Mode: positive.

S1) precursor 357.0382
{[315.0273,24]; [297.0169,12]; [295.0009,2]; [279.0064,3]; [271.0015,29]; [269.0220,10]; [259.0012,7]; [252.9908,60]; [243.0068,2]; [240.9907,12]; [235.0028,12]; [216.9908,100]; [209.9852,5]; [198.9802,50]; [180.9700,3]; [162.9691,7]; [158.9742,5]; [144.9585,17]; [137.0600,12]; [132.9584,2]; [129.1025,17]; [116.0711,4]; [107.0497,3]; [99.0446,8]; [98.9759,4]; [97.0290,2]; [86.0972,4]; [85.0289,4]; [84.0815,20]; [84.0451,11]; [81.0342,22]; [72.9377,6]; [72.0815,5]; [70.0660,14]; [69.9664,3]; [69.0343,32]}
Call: Precursor loses C2H2O to 315.0273, C2H4O2 to 297.0169. Small ions: 129.1025 C6H13N2O+, 84.0815 C5H10N+, 81.0342 C5H5O+. Commonly read as 84.0815 (lysine or pipecolate immonium), though other structures fit. CE 27.5.

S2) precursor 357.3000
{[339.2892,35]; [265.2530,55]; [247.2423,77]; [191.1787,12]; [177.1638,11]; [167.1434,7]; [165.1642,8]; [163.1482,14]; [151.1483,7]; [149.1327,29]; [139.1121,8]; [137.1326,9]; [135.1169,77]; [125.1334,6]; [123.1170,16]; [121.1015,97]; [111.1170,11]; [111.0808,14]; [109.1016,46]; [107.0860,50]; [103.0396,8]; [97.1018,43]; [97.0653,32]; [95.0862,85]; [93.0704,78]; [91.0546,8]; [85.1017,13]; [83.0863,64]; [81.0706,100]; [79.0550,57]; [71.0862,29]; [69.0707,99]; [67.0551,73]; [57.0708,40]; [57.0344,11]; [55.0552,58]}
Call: Fragment formulas: 121.1015 C9H13+, 81.0706 C6H9+, 69.0707 C5H9+. A weak lead: MG 18:1, C21H40O4, [M+H]+. Confidence 0.51. CE 27.5.

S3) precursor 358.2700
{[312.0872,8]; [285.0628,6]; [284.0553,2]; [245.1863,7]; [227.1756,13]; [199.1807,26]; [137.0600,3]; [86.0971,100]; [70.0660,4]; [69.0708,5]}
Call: Fragments: 245.1863 C12H25N2O3+, 227.1756 C12H23N2O2+, 199.1807 C11H23N2O+, 86.0971 C5H12N+, 69.0708 C5H9+. Ion C18H36N3O4+, likely [M+H]+ of C18H35N3O4; structure open. Confidence 0.97. CE 27.5.
Chance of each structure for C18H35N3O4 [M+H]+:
Leu-leu-leu, CC(C)CC(N)C(=O)NC(CC(C)C)C(=O)NC(CC(C)C)C(=O)O 0.15
Ile-Ile-Ile, CCC(C)C(N)C(=O)NC(C(=O)NC(C(=O)O)C(C)CC)C(C)CC 0.04
other 0.81

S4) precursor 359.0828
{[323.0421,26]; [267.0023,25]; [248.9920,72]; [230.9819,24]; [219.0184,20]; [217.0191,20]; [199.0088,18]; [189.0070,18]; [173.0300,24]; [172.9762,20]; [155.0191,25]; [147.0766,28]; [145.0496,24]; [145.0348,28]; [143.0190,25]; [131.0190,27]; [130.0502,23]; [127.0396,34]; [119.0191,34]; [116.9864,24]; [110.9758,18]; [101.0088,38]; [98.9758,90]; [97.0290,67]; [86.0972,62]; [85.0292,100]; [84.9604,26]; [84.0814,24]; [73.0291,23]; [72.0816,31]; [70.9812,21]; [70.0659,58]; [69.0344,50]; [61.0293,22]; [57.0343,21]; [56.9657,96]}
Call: Small ions: 127.0396 C6H7O3+, 97.0290 C5H5O2+, 85.0292 C4H5O2+. CE 27.5.

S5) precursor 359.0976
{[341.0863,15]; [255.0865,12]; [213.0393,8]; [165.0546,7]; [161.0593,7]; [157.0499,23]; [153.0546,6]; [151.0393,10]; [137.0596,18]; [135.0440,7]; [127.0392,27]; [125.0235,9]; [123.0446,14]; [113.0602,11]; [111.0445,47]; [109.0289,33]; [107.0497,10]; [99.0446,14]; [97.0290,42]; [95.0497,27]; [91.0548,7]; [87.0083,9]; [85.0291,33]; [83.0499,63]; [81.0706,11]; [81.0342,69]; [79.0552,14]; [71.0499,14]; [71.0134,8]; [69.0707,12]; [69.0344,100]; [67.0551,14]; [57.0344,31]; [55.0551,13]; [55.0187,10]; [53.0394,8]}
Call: Fragment formulas: 111.0445 C6H7O2+, 97.0290 C5H5O2+, 85.0291 C4H5O2+, 83.0499 C5H7O+, 81.0342 C5H5O+, 69.0344 C4H5O+. Ion C15H19O10+, likely [M+H]+ of C15H18O10; structure open. Confidence 0.80. CE 27.5.

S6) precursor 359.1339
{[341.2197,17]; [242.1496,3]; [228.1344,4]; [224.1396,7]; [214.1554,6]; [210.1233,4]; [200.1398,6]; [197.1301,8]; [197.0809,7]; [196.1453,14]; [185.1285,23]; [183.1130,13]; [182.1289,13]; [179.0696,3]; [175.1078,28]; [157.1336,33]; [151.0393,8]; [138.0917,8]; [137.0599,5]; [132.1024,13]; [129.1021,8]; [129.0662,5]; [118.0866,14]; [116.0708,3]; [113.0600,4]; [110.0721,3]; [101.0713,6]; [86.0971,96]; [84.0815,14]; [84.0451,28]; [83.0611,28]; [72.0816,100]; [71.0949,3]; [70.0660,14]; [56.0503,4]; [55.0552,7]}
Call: Small ions: 157.1336 C8H17N2O+, 86.0971 C5H12N+, 83.0611 C4H7N2+. Commonly read as 86.0971 (leucine or isoleucine immonium), though other structures fit. CE 27.5.

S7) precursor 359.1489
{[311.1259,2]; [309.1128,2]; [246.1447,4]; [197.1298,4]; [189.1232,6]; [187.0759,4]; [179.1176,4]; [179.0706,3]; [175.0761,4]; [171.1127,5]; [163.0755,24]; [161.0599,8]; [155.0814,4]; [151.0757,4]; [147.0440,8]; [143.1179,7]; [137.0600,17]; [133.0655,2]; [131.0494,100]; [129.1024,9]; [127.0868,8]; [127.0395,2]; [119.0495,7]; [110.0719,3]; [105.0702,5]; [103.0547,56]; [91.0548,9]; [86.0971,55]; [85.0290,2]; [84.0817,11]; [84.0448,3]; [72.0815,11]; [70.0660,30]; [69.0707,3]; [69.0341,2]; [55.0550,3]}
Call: Small ions: 137.0600 C8H9O2+, 103.0547 C8H7+, 86.0971 C5H12N+. Commonly read as 86.0971 (leucine or isoleucine immonium), though other structures fit. CE 27.5.

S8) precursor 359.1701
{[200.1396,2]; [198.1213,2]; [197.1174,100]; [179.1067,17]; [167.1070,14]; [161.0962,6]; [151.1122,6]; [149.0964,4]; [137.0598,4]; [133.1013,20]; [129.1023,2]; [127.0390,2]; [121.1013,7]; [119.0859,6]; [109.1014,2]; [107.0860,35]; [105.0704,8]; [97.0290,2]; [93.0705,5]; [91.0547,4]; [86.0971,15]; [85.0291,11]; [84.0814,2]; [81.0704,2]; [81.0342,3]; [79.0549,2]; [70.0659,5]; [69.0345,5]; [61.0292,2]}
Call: Precursor loses C6H10O5 to 197.1174, C6H12O6 to 179.1067. Small ions: 133.1013 C10H13+, 107.0860 C8H11+, 86.0971 C5H12N+. CE 27.5.

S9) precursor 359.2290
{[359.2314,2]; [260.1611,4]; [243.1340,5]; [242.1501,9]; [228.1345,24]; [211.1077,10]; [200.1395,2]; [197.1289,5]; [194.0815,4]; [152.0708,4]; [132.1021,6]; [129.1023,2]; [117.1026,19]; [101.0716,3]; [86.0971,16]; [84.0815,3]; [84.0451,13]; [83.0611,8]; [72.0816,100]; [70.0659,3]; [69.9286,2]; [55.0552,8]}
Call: Fragments: 228.1345 C10H18N3O3+, 72.0816 C4H10N+. [M+H]+ of C16H30N4O5; a weak lead is Leu-Gln-Val, CC(C)CC(N)C(=O)NC(CCC(N)=O)C(=O)NC(C(=O)O)C(C)C or something close to it. Confidence 0.52. CE 27.5.
Chance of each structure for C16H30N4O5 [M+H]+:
Leu-Gln-Val, CC(C)CC(N)C(=O)NC(CCC(N)=O)C(=O)NC(C(=O)O)C(C)C 0.07
Val-Gln-Ile, CCC(C)C(NC(=O)C(CCC(N)=O)NC(=O)C(N)C(C)C)C(=O)O 0.05
Val-Gln-Leu, CC(C)CC(NC(=O)C(CCC(N)=O)NC(=O)C(N)C(C)C)C(=O)O 0.04
other 0.84

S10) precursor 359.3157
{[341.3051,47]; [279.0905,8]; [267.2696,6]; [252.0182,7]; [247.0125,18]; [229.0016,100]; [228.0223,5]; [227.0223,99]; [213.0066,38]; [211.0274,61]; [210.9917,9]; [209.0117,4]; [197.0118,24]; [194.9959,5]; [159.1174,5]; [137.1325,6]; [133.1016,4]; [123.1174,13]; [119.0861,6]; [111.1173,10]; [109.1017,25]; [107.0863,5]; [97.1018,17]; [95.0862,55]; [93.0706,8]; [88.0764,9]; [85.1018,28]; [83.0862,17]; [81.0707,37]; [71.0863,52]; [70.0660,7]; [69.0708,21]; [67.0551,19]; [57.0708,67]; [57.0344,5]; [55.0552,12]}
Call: Fragments: 341.3051 C21H41O3+, 95.0862 C7H11+, 85.1018 C6H13+, 81.0707 C6H9+, 71.0863 C5H11+, 57.0708 C4H9+. The ion is C21H43O4+. Confidence 1.00. CE 27.5.

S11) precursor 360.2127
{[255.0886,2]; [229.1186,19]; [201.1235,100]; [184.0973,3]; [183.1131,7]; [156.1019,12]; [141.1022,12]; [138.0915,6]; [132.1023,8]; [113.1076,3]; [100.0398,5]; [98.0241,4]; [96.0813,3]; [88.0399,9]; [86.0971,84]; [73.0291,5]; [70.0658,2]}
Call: [M+H]+ of C16H29N3O6; a weak lead is Asp-Leu-Ile, CCC(C)C(NC(=O)C(CC(C)C)NC(=O)C(N)CC(=O)O)C(=O)O or something close to it. Likely class: Polypeptides. Confidence 0.51. CE 27.5.
Chance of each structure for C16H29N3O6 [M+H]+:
Asp-Ile-Ile, CCC(C)C(NC(=O)C(NC(=O)C(N)CC(=O)O)C(C)CC)C(=O)O 0.11
Asp-Leu-Ile, CCC(C)C(NC(=O)C(CC(C)C)NC(=O)C(N)CC(=O)O)C(=O)O 0.08
Asp-Leu-Leu, CC(C)CC(NC(=O)C(CC(C)C)NC(=O)C(N)CC(=O)O)C(=O)O 0.07
Asp-Ile-Leu, CCC(C)C(NC(=O)C(N)CC(=O)O)C(=O)NC(CC(C)C)C(=O)O 0.07
other 0.67

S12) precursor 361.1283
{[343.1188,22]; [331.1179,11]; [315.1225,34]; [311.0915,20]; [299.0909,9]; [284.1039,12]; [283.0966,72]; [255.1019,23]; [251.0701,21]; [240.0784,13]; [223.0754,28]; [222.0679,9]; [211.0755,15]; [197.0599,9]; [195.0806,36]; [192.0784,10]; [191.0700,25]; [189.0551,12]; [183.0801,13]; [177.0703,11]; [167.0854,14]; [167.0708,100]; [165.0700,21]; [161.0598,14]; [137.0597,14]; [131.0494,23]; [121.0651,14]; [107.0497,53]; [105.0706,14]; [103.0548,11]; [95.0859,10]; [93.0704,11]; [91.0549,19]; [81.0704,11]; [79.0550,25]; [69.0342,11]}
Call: [M+H]+ of C19H20O7; a weak lead is COc1cc(C2Oc3c(OC)cc(C=O)cc3C2CO)cc(OC)c1O or something close to it. Confidence 0.51. CE 27.5.
Chance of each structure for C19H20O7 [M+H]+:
COc1cc(C2Oc3c(OC)cc(C=O)cc3C2CO)cc(OC)c1O 0.11
other 0.89

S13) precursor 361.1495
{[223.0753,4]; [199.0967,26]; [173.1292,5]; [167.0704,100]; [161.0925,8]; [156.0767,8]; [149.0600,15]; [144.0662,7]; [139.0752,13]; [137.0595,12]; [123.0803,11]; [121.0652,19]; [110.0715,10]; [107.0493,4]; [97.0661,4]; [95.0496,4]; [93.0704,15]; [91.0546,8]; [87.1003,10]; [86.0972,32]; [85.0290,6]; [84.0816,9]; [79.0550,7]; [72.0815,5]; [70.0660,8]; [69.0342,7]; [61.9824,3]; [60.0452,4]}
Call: Precursor loses C6H10O5 to 199.0967. Small ions: 121.0652 C8H9O+, 93.0704 C7H9+, 86.0972 C5H12N+. Commonly read as 86.0972 (leucine or isoleucine immonium), though other structures fit. CE 27.5.

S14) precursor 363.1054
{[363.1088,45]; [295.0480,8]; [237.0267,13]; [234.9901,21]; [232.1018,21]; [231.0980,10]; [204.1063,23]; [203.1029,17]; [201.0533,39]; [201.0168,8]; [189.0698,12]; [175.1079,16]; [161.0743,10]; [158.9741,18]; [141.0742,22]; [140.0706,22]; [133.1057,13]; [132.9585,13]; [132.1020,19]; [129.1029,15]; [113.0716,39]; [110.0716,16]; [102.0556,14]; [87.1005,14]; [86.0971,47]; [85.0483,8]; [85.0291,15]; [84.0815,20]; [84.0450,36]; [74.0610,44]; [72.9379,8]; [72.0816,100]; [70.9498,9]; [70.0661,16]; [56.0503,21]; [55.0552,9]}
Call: Precursor loses C6H10O5 to 201.0533. Small ions: 113.0716 C5H9N2O+, 86.0971 C5H12N+, 84.0450 C4H6NO+. Commonly read as 86.0971 (leucine or isoleucine immonium), 84.0450 (glutamate or glutamine fragment), though other structures fit. CE 27.5.

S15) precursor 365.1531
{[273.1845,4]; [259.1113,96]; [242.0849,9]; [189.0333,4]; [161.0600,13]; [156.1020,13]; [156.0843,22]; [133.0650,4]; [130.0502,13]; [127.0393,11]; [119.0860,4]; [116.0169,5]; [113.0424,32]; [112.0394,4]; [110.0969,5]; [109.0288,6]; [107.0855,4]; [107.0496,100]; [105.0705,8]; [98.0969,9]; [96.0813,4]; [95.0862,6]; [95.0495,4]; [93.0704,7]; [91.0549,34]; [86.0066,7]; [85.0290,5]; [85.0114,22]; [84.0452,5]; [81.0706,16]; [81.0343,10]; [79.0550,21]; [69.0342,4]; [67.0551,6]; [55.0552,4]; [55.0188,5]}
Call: Main product ions: 259.1113 C11H19N2O3S+, 107.0496 C7H7O+. Ion C18H25N2O4S+, likely [M+H]+ of C18H24N2O4S; structure open. Confidence 0.76. CE 27.5.

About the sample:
Organism listed for the study: Arundina graminifolia
Acquired on: Q Exactive
Project: Reference metabolome of Arundina graminifolia, several tissues, redundant spectra removed
